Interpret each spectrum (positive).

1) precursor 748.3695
strong (>30%): 183.1500 [C10H19N2O+] 211.1447 [C11H19N2O2+] 415.2334 523.1417
medium (5-30%): 104.0540 [C4H10NS+] 177.0552 184.1511 185.0921 [C8H13N2O3+] 203.1020 [C8H15N2O4+] 205.0966 [C11H13N2O2+] 212.1478 316.1290 318.1805 [C15H22N6O2+•] 333.0629 342.1820 355.0455 416.2375 431.1941 [C21H27N4O6+] 524.1470 544.2831 546.2722 547.2765
weak (<5%): 70.0656 188.0716 199.0345 204.1083 206.1020 300.1558 [C13H22N3O5+] 311.0807 319.1873 334.1428 347.0874 417.2388 516.2841 525.1386 748.3676 [C35H54N7O9S+ (precursor)]
Annotation: The ion is C35H54N7O9S+. Likely class: Carboxylic acids and derivatives. tR 4.6 min.

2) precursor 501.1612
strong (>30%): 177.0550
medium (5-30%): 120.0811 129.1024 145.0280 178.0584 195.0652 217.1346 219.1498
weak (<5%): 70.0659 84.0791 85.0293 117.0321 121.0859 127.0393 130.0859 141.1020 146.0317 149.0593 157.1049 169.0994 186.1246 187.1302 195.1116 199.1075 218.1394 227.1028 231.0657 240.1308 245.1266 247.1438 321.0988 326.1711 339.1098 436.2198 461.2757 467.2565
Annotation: Mass differences fit C12H20O10 to 177.0550. Small ions: 129.1024 C6H13N2O+, 120.0811 C8H10N+. Possible markers: 120.0811 (phenylalanine immonium). Formula: undetermined. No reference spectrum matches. tR 4.5 min.

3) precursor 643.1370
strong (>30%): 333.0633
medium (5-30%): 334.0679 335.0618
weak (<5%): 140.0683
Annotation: Ion formula probably C24H28N8NaO8S2+. tR 4.6 min.

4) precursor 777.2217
strong (>30%): 207.0661 [C11H11O4+] 553.1527 [C23H30NaO14+]
medium (5-30%): 554.1588 555.1608 777.2266 [C34H42NaO19+ (precursor)]
weak (<5%): 127.0394 158.9988 175.0405 208.0682 225.0745 229.0455 230.1124 245.0610 329.0873 [C14H17O9+] 331.1041 347.1018 351.1245 352.1147 369.1225 535.1398
Annotation: Tentatively COc1cc(C=CC(=O)OC2OC(COC3OC(CO)C(O)C(O)C3O)C(OC(=O)C=Cc3cc(OC)c(O)c(OC)c3)C(O)C2O)cc(OC)c1O or a related isomer (C34H42O19, [M+Na]+). Likely class: Cinnamic acids and derivatives. tR 4.4 min.
Structure candidates for C34H42O19 [M+Na]+, most likely first: 1,2-Disinapoylgentiobiose, COc1cc(C=CC(=O)OC2OC(COC3OC(CO)C(O)C(O)C3O)C(O)C(O)C2OC(=O)C=Cc2cc(OC)c(O)c(OC)c2)cc(OC)c1O: 0.21; Sibiricose A4, COc1cc(C=CC(=O)OC2C(CO)OC(OC3(CO)OC(CO)C(O)C3OC(=O)C=Cc3cc(OC)c(O)c(OC)c3)C(O)C2O)cc(OC)c1O: 0.07; COc1cc(C=CC(=O)OCC2OC(OCC3OC(OC(=O)C=Cc4cc(OC)c(O)c(OC)c4)C(O)C(O)C3O)C(O)C(O)C2O)cc(OC)c1O: 0.06; COc1cc(C=CC(=O)OC2OC(COC3OC(CO)C(O)C(O)C3O)C(OC(=O)C=Cc3cc(OC)c(O)c(OC)c3)C(O)C2O)cc(OC)c1O: 0.04; 3',6-Disinapoylsucrose, COc1cc(C=CC(=O)OCC2OC(OC3(CO)OC(CO)C(O)C3OC(=O)C=Cc3cc(OC)c(O)c(OC)c3)C(O)C(O)C2O)cc(OC)c1O: 0.04; something else: 0.58

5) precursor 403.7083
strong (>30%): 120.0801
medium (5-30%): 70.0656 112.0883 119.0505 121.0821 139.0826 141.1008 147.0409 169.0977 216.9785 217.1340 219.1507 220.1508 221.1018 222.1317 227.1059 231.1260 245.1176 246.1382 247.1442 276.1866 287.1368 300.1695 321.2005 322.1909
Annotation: Small ions: 169.0977 C8H13N2O2+, 70.0656 C4H8N+. Possible markers: 70.0656 (proline immonium). Formula: undetermined. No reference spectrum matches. tR 4.4 min.

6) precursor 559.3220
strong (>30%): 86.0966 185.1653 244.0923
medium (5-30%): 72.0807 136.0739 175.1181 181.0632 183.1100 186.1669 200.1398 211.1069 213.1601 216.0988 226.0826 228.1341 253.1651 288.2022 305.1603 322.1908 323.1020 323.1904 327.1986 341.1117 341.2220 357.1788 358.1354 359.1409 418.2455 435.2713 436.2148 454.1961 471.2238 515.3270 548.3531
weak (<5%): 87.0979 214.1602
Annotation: Small ions: 86.0966 C5H12N+, 72.0807 C4H10N+. Possible markers: 86.0966 (leucine or isoleucine immonium). Formula: undetermined. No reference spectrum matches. tR 4.5 min.

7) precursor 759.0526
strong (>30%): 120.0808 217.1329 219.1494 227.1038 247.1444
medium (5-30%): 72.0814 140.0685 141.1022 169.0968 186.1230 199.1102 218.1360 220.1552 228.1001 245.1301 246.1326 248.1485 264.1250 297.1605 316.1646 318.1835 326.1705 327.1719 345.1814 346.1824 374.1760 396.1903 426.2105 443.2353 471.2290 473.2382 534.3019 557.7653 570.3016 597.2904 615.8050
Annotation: Small ions: 141.1022 C7H13N2O+, 120.0808 C8H10N+, 72.0814 C4H10N+. Possible markers: 120.0808 (phenylalanine immonium). Formula: undetermined. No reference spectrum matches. tR 4.6 min.

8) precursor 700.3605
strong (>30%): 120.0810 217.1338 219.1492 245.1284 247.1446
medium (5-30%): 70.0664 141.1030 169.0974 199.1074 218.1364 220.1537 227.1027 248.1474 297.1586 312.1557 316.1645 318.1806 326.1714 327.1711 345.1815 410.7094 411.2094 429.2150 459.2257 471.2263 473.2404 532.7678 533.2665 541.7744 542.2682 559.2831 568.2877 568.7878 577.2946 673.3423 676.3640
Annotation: Small ions: 169.0974 C8H13N2O2+, 141.1030 C7H13N2O+, 120.0810 C8H10N+. Possible markers: 120.0810 (phenylalanine immonium). Formula: undetermined. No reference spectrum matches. tR 4.6 min.

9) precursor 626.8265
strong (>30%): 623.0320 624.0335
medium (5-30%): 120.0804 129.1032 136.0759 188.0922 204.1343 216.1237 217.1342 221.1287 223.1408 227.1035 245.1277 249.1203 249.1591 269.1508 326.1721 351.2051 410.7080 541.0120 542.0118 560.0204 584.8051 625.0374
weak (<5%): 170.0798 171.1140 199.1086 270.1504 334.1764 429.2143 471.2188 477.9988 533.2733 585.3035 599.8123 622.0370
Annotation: Small ions: 136.0759 C8H10NO+, 120.0804 C8H10N+. Formula: undetermined. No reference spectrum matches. tR 4.4 min.

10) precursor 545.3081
strong (>30%): 159.0917 [C10H11N2+] 170.0600 [C11H8NO+] 315.1452 [C16H19N4O3+]
medium (5-30%): 130.0656 [C9H8N+] 132.0810 [C9H10N+] 160.0934 171.0628 181.0589 183.1123 [C9H15N2O2+] 187.0871 [C11H11N2O+] 200.1404 [C9H18N3O2+] 204.1136 [C11H14N3O+] 215.1189 [C13H15N2O+] 217.1336 [C13H17N2O+] 225.1012 227.1027 [C10H15N2O4+] 270.1227 287.1499 298.1196 [C16H16N3O3+] 299.1225 316.1482 351.1998 [C12H27N6O6+] 414.2102
weak (<5%): 132.1027 144.0792 184.1133 198.0931 205.1151 245.1276 253.0979 326.1691 380.1604 415.2154 460.7485 511.2576 528.2852
Annotation: C27H41N6O6+; most likely C27H40N6O6 as [M+H]+. No structure assigned. tR 4.4 min.
Structure candidates for C27H40N6O6 [M+H]+, most likely first: CC(C)CC(NC(=O)C(NC(=O)C(CCC(N)=O)NC(=O)C(N)Cc1c[nH]c2ccccc12)C(C)C)C(=O)O (in silico): 0.12; CCC(C)C(NC(=O)C(NC(=O)C(CCC(N)=O)NC(=O)C(N)Cc1c[nH]c2ccccc12)C(C)C)C(=O)O (in silico): 0.07; something else: 0.81

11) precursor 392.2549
strong (>30%): 120.0810 [C8H10N+]
medium (5-30%): 86.0968 [C5H12N+] 121.0840 233.1650 [C14H21N2O+]
weak (<5%): 103.0543 132.1025 234.1687 245.1864 [C12H25N2O3+] 261.1598
Annotation: Tentatively Phe-Leu-Ile, CCC(C)C(NC(=O)C(CC(C)C)NC(=O)C(N)Cc1ccccc1)C(=O)O or a related isomer (C21H33N3O4, [M+H]+). Likely class: Polypeptides. tR 4.5 min.

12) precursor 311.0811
strong (>30%): 108.0445 [C6H6NO+] 156.0115 [C6H6NO2S+] 156.0770 [C6H10N3O2+]
medium (5-30%): 92.0498 [C6H6N+] 154.0611 [C6H8N3O2+] 155.0686 157.0793 173.0582 218.0234 [C6H8N3O4S+ (loss of C6H7N)] 245.1033 [C12H13N4O2+ (loss of H2O2S)] 311.0809 [C12H15N4O4S+ (precursor)]
weak (<5%): 65.0401 93.0545 109.0474 110.0611 124.0501 126.0658 127.0502 141.0541 157.0148 157.0486 158.0072 230.0804 246.1067
Annotation: Likely Sulfadimethoxine, COc1cc(NS(=O)(=O)c2ccc(N)cc2)nc(OC)n1 (C12H14N4O4S, [M+H]+). Likely class: Benzene and substituted derivatives. tR 4.6 min.
Structure candidates for C12H14N4O4S [M+H]+, most likely first: Sulfadimethoxine, COc1cc(NS(=O)(=O)c2ccc(N)cc2)nc(OC)n1: 0.79; sulphamoprine, COc1cc(OC)nc(NS(=O)(=O)c2ccc(N)cc2)n1: 0.09; Sulfadoxine, COc1ncnc(NS(=O)(=O)c2ccc(N)cc2)c1OC: 0.05; something else: 0.07

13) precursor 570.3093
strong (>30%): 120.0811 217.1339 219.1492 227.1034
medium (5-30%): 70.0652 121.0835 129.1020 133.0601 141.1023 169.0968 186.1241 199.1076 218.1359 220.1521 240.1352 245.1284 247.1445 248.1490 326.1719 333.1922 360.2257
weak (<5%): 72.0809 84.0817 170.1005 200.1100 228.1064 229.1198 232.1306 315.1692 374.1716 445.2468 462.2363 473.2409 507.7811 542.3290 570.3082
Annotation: Small ions: 141.1023 C7H13N2O+, 129.1020 C6H13N2O+, 120.0811 C8H10N+, 70.0652 C4H8N+. Possible markers: 120.0811 (phenylalanine immonium). Formula: undetermined. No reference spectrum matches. tR 4.5 min.

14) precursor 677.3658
strong (>30%): 169.0971 [C8H13N2O2+] 217.1334 [C13H17N2O+] 219.1499 [C13H19N2O+] 245.1283 [C14H17N2O2+] 360.1916 [C19H26N3O4+]
medium (5-30%): 116.0709 [C5H10NO2+] 120.0805 [C8H10N+] 141.1032 [C7H13N2O+] 218.1384 246.1324 247.1447 [C14H19N2O2+] 263.1392 [C14H19N2O3+] 288.1695 296.1566 [C9H22N5O6+] 316.1647 [C15H20N6O2+•] 317.1662 318.1816 [C17H24N3O3+] 361.1945 415.2359 420.2275 431.2271 [C17H31N6O7+] 432.2313 534.3082 [C30H40N5O4+] 562.3004 677.3649 [C36H49N6O7+ (precursor)]
weak (<5%): 117.0752 121.0838 170.1005 220.1522 248.1469 264.1445 300.1693 319.1841 392.1972 416.2360 421.2323
Annotation: Likely CC(NC(=O)C(NC(=O)C(N)Cc1ccccc1)C(C)C)C(=O)N1CCCC1C(=O)NC(Cc1ccccc1)C(=O)N1CCCC1C(=O)O or a close isomer (C36H48N6O7, [M+H]+). Likely class: Polypeptides. tR 4.5 min.
Structure candidates for C36H48N6O7 [M+H]+, most likely first: CC(NC(=O)C(NC(=O)C(N)Cc1ccccc1)C(C)C)C(=O)N1CCCC1C(=O)NC(Cc1ccccc1)C(=O)N1CCCC1C(=O)O: 0.76; something else: 0.24

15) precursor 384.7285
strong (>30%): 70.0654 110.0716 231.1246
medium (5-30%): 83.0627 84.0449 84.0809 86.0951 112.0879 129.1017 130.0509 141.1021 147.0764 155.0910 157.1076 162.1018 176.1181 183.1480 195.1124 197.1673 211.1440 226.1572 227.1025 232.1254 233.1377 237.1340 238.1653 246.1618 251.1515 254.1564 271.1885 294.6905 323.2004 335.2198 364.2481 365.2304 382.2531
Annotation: Small ions: 147.0764 C5H11N2O3+, 141.1021 C7H13N2O+, 110.0716 C5H8N3+, 84.0809 C5H10N+, 84.0449 C4H6NO+, 70.0654 C4H8N+. Possible markers: 110.0716 (histidine immonium), 84.0809 (lysine or pipecolate immonium), 84.0449 (glutamate or glutamine fragment). Formula: undetermined. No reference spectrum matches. tR 4.6 min.

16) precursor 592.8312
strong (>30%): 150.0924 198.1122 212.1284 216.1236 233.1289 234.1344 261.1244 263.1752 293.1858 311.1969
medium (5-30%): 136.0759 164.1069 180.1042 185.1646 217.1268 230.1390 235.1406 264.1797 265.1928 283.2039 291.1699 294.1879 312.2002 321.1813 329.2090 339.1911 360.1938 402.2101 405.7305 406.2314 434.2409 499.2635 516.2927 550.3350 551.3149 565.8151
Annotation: Small ions: 164.1069 C10H14NO+, 136.0759 C8H10NO+. Possible markers: 136.0759 (tyrosine immonium). Formula: undetermined. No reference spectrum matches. tR 4.4 min.

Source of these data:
Source given for the study: food metagenome
MS platform: maXis
Study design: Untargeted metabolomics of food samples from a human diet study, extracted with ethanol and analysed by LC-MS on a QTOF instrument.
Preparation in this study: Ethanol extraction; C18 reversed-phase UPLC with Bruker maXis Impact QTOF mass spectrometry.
Method: C18 RP-UPLC, Bruker maXis Impact QTOF
Material: food
Extract: ethanol
Data set: ONR - Human Diet - QTOF
Accession: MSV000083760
